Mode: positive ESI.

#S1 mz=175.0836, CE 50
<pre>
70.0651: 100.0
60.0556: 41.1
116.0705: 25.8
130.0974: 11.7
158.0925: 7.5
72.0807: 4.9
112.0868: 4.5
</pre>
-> Unknown. The spectrum may be mixed. Retention 785 s.

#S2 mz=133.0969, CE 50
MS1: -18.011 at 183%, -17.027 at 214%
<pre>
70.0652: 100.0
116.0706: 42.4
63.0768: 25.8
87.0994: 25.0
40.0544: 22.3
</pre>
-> C5H13N2O2+; most likely C5H12N2O2 as [M+H]+. No structure assigned. Class: Carboxylic acids and derivatives. Retention 860 s.
Chance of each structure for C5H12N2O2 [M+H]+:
  Ornithine, NCCCC(N)C(=O)O: 0.34
  other: 0.66
Peaks:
  70.0652 C4H8N+ (loss of CH5NO2)
  116.0706 C5H10NO2+ (loss of NH3)

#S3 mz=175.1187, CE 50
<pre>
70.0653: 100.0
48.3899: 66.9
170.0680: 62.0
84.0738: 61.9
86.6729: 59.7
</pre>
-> C6H15N4O2+; most likely C6H14N4O2 as [M+H]+. No structure assigned. Some main peaks are unassigned, so the spectrum may be mixed. Retention 861 s.

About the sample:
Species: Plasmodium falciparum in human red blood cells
Acquired on: Thermo Orbitrap Exploris 240
Dose: 41 µM
Time: 8 h
Health: infected
Material: red blood cells
Strain: PfD7-GFP
Sample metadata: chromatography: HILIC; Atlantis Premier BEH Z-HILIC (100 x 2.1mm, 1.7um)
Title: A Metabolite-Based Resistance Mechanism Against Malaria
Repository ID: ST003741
